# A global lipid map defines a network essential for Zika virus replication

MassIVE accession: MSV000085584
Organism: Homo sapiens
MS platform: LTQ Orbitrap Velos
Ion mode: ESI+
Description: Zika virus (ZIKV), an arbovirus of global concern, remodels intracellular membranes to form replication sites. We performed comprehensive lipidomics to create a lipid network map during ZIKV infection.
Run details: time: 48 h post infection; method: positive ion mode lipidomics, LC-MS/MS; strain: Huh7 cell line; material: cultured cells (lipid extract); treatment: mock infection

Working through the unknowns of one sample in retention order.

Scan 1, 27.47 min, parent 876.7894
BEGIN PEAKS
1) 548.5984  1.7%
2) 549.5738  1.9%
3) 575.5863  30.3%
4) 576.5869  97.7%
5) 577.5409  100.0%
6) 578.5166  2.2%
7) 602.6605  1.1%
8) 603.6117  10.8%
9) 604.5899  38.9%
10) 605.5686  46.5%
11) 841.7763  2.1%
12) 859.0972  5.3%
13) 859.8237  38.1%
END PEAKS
Ion formula probably C55H104NO6+. What was isolated is the M+2 isotope of that ion.

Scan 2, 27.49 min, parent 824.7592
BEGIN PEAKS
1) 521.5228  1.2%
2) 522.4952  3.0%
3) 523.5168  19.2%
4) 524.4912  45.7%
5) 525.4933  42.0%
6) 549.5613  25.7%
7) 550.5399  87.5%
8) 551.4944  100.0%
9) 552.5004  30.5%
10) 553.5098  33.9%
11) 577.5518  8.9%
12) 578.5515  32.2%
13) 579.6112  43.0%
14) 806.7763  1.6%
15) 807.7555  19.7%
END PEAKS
Ion formula probably C51H100NO6+. What was isolated is the M+2 isotope of that ion.

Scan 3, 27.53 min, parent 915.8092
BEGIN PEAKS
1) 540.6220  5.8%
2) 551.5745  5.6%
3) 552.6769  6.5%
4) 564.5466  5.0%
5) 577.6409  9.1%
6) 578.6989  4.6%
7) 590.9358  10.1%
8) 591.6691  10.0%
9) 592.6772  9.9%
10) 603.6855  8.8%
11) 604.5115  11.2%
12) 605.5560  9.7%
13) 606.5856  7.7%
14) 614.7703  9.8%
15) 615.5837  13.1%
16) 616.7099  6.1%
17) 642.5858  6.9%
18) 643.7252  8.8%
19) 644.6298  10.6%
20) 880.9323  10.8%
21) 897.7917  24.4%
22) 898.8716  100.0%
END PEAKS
Composition C57H107N2O6+; not identified further. This ion alone may not settle the call. Much of the strong signal is not assigned to this ion.

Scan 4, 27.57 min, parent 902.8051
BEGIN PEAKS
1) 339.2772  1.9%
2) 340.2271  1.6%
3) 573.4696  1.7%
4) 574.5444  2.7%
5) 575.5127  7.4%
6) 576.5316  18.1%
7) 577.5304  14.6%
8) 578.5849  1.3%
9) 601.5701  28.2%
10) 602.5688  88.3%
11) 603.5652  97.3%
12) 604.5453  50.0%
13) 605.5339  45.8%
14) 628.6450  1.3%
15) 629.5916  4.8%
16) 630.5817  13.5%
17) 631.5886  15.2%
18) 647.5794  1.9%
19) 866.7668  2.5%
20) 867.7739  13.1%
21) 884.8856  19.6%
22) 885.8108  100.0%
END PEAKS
Ion formula probably C57H106NO6+. What was isolated is the M+2 isotope of that ion.

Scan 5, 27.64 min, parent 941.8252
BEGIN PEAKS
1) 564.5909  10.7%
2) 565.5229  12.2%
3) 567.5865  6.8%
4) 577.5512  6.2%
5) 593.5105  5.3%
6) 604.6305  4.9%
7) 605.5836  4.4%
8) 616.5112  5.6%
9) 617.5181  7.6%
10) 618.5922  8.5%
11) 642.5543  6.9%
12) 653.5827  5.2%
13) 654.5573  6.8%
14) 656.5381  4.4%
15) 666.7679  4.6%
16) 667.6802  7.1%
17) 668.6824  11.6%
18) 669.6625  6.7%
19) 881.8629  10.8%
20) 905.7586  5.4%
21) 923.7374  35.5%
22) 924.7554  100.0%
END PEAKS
Composition C59H109N2O6+; not identified further. This ion alone may not settle the call. Much of the strong signal is not assigned to this ion.

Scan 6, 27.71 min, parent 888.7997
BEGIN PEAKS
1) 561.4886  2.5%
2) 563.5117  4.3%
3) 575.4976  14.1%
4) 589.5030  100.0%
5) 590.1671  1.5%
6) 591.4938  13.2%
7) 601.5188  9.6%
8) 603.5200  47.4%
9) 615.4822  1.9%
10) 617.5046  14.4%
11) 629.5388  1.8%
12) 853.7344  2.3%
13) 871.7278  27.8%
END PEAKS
Ion formula probably C56H106NO6+.

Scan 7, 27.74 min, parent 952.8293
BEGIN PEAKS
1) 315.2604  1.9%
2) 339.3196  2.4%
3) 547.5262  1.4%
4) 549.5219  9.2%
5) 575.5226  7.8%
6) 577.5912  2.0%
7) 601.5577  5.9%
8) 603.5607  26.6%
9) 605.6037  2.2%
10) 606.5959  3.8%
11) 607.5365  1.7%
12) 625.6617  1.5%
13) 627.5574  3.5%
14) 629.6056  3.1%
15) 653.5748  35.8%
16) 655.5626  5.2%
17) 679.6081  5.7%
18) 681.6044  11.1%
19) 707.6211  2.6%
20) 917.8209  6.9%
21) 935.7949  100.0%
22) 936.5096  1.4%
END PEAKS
Composition C61H110NO6+; not identified further.

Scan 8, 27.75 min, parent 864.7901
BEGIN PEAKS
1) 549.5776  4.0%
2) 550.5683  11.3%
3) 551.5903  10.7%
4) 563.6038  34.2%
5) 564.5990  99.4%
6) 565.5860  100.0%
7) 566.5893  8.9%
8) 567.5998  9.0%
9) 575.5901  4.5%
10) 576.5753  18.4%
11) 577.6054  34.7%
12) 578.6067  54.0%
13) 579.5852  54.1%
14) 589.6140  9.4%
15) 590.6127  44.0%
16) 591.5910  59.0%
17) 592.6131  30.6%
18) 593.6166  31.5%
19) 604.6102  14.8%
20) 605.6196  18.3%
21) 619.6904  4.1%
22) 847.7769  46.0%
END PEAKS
Composition C54H104NO6+; not identified further. What was isolated is the M+2 isotope of that ion.

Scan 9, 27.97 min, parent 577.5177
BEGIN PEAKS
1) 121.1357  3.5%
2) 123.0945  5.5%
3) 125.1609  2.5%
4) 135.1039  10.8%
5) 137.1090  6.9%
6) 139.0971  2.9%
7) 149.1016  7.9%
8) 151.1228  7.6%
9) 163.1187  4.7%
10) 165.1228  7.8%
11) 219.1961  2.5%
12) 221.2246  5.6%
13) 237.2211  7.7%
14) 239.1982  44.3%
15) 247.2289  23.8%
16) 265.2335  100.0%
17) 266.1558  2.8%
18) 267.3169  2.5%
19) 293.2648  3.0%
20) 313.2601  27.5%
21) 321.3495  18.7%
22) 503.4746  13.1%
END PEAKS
Ion formula probably C37H69O4+. This scan alone may not settle the call.

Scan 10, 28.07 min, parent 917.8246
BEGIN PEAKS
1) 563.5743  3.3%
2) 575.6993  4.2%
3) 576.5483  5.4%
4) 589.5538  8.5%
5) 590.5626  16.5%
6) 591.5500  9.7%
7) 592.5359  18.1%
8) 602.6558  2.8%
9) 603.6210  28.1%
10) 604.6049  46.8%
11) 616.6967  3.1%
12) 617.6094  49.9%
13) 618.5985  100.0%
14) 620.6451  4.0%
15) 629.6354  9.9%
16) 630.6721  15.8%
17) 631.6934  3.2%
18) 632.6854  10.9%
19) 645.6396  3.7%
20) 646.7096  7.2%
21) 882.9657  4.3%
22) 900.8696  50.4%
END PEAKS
Ion formula probably C57H109N2O6+. This ion alone may not settle the call.

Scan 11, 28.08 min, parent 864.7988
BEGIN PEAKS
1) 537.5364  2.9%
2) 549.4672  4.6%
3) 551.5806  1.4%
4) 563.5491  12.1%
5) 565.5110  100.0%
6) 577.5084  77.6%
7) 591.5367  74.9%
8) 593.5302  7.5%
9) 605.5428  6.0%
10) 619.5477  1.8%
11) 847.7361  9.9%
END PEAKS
Composition C54H106NO6+; not identified further. This scan alone may not settle the call. Confidence 0.98.
Peak formulas, by exact mass: 577.5084 C36H67NO4+• | 591.5367 C38H71O4+

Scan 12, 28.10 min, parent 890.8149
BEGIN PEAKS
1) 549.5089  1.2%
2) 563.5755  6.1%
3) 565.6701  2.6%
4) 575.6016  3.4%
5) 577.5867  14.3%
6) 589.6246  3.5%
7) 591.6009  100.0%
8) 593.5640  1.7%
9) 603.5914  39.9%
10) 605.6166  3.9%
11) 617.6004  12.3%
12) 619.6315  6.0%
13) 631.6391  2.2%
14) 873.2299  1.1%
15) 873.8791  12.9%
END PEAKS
Composition C56H108NO6+; not identified further. This scan alone may not settle the call. Much of the strong signal is not assigned to this ion.

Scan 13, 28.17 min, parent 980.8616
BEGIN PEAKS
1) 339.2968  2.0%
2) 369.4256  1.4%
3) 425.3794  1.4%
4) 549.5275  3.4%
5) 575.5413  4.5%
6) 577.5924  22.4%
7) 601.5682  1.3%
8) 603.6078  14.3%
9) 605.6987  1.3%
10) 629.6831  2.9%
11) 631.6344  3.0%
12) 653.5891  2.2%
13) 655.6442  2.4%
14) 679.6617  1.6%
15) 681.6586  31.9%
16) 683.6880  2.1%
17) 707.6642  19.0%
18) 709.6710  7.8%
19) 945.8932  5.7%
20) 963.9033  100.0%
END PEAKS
Ion formula probably C63H114NO6+. Much of the strong signal is not assigned to this ion.

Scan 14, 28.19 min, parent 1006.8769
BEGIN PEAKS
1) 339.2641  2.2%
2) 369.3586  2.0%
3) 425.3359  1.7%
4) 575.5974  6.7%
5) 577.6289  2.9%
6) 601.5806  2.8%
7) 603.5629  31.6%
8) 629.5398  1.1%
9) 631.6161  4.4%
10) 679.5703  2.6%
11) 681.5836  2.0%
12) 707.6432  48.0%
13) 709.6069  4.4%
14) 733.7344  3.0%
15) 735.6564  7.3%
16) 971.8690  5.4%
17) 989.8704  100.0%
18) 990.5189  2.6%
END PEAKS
Composition C65H116NO6+; not identified further.

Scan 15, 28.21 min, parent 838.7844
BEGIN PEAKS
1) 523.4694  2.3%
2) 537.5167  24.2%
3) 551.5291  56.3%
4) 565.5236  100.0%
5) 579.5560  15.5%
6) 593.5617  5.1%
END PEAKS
Composition C52H104NO6+; not identified further.

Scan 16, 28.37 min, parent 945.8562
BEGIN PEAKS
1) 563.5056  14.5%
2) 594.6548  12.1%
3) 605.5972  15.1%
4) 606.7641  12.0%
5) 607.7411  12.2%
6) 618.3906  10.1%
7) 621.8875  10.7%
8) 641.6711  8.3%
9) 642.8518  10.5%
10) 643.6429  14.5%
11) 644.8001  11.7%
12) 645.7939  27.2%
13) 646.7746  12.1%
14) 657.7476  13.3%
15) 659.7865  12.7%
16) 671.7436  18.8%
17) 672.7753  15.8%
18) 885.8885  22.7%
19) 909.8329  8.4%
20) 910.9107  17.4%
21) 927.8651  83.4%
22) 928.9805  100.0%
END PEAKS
Composition C59H113N2O6+; not identified further. This ion alone may not settle the call. Much of the strong signal is not assigned to this ion.

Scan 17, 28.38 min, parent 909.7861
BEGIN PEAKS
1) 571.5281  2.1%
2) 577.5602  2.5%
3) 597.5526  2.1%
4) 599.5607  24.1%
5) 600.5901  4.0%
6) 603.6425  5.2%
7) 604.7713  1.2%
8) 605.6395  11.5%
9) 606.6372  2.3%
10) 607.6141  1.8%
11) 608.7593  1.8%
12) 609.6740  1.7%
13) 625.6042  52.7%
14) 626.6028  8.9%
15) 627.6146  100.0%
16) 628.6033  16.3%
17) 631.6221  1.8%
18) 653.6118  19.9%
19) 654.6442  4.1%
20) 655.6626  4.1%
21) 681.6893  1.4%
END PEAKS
Composition C57H106NaO6+; not identified further. This scan alone may not settle the call.

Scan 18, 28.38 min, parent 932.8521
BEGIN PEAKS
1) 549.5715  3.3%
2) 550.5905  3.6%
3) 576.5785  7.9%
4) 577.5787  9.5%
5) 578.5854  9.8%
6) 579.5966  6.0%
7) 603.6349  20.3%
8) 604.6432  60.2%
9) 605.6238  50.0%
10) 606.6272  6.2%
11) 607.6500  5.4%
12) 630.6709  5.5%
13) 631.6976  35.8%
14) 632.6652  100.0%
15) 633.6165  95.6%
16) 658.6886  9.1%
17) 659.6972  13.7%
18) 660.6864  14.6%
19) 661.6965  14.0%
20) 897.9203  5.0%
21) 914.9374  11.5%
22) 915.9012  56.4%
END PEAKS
Ion formula probably C59H112NO6+. What was isolated is the M+2 isotope of that ion.

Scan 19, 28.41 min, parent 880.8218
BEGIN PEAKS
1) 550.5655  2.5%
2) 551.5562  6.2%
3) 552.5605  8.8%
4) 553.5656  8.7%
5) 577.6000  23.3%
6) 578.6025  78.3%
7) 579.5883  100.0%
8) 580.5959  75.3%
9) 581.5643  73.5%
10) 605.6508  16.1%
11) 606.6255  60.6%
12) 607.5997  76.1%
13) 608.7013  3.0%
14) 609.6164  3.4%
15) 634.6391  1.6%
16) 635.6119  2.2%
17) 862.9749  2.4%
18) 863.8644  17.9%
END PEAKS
Ion formula probably C55H108NO6+. What was isolated is the M+2 isotope of that ion.

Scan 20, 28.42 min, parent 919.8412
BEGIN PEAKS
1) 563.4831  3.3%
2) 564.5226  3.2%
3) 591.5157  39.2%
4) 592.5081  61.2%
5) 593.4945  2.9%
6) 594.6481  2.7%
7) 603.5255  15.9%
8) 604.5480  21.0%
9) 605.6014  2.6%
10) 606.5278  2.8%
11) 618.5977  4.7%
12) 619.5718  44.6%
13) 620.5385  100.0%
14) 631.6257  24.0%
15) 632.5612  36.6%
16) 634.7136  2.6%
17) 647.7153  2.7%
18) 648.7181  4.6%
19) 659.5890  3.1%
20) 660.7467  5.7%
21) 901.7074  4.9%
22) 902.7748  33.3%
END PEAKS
Ion formula probably C57H111N2O6+. This ion alone may not settle the call. Confidence 0.82.
Peak formulas, by exact mass: 592.5081 C37H68O5+• | 604.5480 C35H74NO6+ | 620.5385 C39H72O5+• | 632.5612 C40H74NO4+

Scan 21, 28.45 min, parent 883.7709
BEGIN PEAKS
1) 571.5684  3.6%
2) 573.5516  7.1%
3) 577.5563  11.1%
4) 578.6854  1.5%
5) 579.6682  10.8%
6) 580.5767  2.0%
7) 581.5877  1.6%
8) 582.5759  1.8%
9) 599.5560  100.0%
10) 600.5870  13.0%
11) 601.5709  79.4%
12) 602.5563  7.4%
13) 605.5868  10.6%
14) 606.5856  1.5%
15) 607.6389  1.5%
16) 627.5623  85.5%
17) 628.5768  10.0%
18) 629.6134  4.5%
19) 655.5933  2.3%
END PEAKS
Ion formula probably C55H104NaO6+. This scan alone may not settle the call.

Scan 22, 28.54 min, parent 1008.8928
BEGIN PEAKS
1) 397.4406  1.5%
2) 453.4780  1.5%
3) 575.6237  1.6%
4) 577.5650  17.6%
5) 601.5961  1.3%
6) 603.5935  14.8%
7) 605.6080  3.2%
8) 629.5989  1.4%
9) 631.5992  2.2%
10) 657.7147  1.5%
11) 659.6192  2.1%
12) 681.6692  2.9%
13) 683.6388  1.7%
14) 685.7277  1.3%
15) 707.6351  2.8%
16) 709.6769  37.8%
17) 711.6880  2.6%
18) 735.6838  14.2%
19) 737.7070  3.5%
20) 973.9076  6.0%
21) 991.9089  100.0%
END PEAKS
Ion formula probably C65H118NO6+. Much of the strong signal is not assigned to this ion.
